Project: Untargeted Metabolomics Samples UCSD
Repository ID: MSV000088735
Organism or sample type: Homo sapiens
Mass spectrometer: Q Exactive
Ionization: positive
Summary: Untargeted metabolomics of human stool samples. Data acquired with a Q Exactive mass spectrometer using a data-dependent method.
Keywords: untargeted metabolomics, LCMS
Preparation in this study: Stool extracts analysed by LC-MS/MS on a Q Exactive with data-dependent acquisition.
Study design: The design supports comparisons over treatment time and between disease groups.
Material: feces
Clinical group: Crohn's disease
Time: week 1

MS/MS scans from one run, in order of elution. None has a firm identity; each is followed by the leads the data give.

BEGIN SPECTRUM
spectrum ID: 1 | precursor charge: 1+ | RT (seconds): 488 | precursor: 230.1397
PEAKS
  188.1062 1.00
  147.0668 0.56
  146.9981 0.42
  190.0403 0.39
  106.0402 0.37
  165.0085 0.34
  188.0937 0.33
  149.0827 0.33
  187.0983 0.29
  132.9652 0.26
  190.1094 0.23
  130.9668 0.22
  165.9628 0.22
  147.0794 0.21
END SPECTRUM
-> Ion formula probably C12H16N5+. The call may need more than this one scan.
Fragment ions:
- 106.0402 = C5H4N3+
- 147.0668 = C7H7N4+ (loss of C5H9N)
- 147.0794 = C8H9N3+•
- 149.0827 = C7H9N4+ (loss of C5H7N)
- 187.0983 = C10H11N4+ (loss of C2H5N)
- 188.0937 = C9H10N5+ (loss of C3H6)
- 188.1062 = C10H12N4+•

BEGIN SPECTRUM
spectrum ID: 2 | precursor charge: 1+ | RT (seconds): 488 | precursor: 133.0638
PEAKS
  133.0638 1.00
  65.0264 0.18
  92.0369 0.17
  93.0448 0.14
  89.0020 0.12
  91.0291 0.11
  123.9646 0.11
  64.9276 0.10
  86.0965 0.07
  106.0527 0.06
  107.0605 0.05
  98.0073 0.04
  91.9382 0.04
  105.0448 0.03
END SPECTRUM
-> Precursor loses HCN to 106.0527. Low-mass fragments fit 105.0448 C6H5N2+, 93.0448 C5H5N2+, 91.0291 C5H3N2+, 86.0965 C5H12N+. Possible markers: 86.0965 (leucine or isoleucine immonium).

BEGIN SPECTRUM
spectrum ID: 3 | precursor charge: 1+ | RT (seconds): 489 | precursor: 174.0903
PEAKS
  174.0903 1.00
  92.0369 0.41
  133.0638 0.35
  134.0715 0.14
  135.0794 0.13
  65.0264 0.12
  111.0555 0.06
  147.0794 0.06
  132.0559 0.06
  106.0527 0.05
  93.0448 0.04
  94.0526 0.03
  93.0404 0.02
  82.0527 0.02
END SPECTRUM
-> Precursor loses HCN to 147.0794. Low-mass fragments fit 134.0715 C7H8N3+, 132.0559 C7H6N3+.
